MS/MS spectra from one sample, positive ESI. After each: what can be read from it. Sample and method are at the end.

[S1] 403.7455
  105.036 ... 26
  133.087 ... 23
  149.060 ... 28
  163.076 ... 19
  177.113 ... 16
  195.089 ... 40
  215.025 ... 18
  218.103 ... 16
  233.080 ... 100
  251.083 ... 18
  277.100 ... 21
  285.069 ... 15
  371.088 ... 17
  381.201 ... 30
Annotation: Fragments with one fitting formula: 133.087 C6H13O3+. Commonly read as 133.087 (polyethylene glycol unit), though other structures fit. Retention 222 s.

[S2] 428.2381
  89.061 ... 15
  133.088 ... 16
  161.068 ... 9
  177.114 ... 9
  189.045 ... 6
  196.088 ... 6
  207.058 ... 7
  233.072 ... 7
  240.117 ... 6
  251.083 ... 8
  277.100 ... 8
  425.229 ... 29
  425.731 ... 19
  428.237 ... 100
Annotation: Fragments with one fitting formula: 89.061 C4H9O2+. Commonly read as 89.061 (polyethylene glycol unit), though other structures fit. Retention 225 s.

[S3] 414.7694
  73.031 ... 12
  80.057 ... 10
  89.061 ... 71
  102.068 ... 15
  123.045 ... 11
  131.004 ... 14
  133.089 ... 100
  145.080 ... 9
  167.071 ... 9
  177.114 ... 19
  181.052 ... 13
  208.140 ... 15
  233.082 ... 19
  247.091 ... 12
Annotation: Fragments with one fitting formula: 123.045 C7H7O2+, 89.061 C4H9O2+. Commonly read as 89.061 (polyethylene glycol unit), though other structures fit. Retention 225 s.

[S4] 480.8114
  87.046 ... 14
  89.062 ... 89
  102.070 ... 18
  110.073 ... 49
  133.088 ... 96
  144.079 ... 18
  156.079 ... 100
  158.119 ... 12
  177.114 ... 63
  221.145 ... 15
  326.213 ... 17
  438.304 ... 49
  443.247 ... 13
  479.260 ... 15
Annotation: Not annotated. Retention 234 s.

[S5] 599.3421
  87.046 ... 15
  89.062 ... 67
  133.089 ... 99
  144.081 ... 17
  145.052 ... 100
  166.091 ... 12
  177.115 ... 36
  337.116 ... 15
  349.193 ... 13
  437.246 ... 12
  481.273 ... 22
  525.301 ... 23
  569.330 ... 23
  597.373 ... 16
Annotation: Fragments with one fitting formula: 144.081 C10H10N+. Retention 254 s.

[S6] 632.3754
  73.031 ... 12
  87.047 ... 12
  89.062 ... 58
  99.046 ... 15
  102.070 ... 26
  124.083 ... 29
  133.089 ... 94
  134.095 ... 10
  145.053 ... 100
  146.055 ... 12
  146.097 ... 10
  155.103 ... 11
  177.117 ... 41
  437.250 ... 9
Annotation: Fragments with one fitting formula: 146.097 C10H12N+, 99.046 C5H7O2+. Retention 256 s.

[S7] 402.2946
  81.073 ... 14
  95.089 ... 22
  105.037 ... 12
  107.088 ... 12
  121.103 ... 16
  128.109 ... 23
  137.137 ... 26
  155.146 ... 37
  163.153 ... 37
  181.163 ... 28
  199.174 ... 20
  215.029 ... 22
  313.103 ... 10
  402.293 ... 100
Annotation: No annotation. Retention 272 s.

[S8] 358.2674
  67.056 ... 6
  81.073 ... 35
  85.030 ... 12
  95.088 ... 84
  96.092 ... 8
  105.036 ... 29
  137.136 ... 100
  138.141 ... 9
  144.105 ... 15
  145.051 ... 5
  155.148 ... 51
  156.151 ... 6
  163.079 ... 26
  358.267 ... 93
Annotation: Fragments with one fitting formula: 85.030 C4H5O2+, 67.056 C5H7+. Retention 273 s.

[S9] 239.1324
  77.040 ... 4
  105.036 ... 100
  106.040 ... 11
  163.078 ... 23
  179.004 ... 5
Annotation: Tentative formulas, best first: C11H19N4S+ (score 0.13, explains 51%). Retention 284 s.

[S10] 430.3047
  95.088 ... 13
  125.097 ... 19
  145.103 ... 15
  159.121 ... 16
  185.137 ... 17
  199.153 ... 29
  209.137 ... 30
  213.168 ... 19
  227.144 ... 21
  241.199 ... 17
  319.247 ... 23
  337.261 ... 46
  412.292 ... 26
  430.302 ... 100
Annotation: Fragments with one fitting formula: 145.103 C11H13+, 125.097 C8H13O+. Retention 287 s.

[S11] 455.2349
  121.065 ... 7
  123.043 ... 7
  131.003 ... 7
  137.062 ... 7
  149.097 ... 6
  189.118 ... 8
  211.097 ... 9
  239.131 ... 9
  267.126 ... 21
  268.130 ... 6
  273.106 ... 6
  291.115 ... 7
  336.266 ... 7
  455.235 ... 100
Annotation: Fragments with one fitting formula: 137.062 C8H9O2+. Retention 289 s.

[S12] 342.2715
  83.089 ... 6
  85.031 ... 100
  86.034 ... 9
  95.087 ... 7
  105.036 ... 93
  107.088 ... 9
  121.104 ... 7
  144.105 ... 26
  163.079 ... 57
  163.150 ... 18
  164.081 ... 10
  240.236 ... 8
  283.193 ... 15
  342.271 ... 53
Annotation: Fragments with one fitting formula: 163.150 C12H19+, 95.087 C7H11+. Retention 309 s.

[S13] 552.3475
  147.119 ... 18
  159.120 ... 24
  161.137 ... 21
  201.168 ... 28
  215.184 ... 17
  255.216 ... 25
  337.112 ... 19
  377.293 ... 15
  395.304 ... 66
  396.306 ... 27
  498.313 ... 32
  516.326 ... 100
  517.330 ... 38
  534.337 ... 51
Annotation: Not annotated. Retention 310 s.

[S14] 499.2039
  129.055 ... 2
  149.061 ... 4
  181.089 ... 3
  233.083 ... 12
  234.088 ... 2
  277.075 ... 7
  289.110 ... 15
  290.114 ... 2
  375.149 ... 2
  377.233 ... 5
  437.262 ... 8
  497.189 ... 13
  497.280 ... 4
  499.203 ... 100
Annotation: No confident match or formula. Retention 346 s.

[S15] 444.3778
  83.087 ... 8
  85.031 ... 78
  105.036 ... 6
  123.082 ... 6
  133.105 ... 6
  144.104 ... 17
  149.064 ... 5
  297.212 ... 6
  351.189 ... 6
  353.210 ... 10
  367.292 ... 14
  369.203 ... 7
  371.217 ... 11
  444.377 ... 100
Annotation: Fragments with one fitting formula: 144.104 C7H14NO2+, 123.082 C8H11O+, 83.087 C6H11+. Retention 352 s.

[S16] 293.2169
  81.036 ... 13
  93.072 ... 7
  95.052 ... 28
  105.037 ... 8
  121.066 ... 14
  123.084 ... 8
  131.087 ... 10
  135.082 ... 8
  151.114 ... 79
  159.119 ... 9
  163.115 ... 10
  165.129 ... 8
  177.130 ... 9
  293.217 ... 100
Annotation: No confident match or formula. Retention 373 s.

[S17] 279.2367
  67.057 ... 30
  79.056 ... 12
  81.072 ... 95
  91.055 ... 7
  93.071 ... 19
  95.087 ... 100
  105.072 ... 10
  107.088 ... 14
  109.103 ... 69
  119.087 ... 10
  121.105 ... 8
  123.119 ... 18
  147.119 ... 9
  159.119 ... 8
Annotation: No confident match or formula. Retention 383 s.

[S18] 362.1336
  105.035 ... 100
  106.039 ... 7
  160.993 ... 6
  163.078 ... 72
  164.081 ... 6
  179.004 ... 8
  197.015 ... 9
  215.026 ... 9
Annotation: Tentative formulas, best first: C13H26NNaO7P+ (score 0.56, explains 94%). If right, neutral C13H26NO7P, [M+Na]+. Retention 402 s.

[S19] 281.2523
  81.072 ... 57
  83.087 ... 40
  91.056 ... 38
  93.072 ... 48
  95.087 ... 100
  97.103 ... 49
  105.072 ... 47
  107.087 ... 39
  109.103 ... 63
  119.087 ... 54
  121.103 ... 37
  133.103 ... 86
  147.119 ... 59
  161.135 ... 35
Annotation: No annotation. Retention 404 s.

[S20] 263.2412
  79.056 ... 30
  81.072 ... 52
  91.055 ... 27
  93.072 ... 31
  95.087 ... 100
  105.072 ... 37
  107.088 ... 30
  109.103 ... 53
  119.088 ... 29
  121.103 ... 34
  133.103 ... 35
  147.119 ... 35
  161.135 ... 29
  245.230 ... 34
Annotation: Not annotated. Retention 404 s.

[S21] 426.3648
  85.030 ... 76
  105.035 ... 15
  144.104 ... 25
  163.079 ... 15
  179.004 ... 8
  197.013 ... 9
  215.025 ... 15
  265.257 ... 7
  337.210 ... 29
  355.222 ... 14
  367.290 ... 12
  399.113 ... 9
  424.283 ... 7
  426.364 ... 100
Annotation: Fragments with one fitting formula: 144.104 C7H14NO2+, 85.030 C4H5O2+. Retention 410 s.

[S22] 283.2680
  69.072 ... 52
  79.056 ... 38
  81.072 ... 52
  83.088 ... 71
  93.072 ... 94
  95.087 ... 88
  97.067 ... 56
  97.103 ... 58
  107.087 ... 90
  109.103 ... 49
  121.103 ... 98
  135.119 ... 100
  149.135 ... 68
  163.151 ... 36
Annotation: No confident match or formula. Retention 427 s.

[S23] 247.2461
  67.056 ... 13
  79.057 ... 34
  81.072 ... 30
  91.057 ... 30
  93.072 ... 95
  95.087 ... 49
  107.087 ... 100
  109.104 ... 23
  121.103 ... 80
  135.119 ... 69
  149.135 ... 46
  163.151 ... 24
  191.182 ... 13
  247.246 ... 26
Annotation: Not annotated. Retention 428 s.

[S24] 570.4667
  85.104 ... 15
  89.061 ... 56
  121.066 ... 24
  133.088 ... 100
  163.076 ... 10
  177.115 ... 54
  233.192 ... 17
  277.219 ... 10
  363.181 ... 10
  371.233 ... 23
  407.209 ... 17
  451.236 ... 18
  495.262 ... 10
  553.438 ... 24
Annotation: Fragments with one fitting formula: 133.088 C6H13O3+, 89.061 C4H9O2+. Commonly read as 133.088 (polyethylene glycol unit), 89.061 (polyethylene glycol unit), though other structures fit. Retention 439 s.

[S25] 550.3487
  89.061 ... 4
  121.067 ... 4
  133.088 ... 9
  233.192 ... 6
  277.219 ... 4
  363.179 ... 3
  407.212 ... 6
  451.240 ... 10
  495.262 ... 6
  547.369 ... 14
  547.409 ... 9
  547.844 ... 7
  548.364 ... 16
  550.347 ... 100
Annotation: Fragments with one fitting formula: 89.061 C4H9O2+. Commonly read as 89.061 (polyethylene glycol unit), though other structures fit. Retention 444 s.

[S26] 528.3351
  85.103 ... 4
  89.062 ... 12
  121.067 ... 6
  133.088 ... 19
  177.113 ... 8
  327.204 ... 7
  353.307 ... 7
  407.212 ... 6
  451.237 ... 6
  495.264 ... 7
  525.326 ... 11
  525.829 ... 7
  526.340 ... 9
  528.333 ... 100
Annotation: Fragments with one fitting formula: 133.088 C6H13O3+. Commonly read as 133.088 (polyethylene glycol unit), though other structures fit. Retention 446 s.

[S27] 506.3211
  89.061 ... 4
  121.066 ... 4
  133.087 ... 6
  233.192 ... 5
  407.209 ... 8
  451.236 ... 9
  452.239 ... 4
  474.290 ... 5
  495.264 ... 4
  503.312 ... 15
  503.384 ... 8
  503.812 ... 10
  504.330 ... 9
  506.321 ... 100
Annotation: Fragments with one fitting formula: 133.087 C6H13O3+, 121.066 C8H9O+, 89.061 C4H9O2+. Commonly read as 133.087 (polyethylene glycol unit), 89.061 (polyethylene glycol unit), though other structures fit. Retention 447 s.

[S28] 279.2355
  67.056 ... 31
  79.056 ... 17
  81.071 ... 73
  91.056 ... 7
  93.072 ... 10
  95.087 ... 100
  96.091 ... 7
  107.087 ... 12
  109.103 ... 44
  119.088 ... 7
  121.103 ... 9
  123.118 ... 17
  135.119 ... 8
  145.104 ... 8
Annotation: Fragments with one fitting formula: 135.119 C10H15+, 79.056 C6H7+, 67.056 C5H7+. Retention 456 s.

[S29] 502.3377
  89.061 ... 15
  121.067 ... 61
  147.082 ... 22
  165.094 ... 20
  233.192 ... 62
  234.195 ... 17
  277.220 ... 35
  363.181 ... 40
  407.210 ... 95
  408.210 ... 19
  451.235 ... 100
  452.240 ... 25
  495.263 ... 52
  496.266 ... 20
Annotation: Ion formula probably C22H44N7O6+. The call may need more than this one scan. Retention 460 s.

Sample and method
Species: Homo sapiens
Instrument: maXis
Study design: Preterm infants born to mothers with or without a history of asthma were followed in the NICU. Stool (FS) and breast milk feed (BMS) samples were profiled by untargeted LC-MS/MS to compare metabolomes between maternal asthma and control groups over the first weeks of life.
Sample: method: C18 RP-UHPLC, positive mode, Bruker maXis; clinical group: preterm infant; material: infant stool
Dataset: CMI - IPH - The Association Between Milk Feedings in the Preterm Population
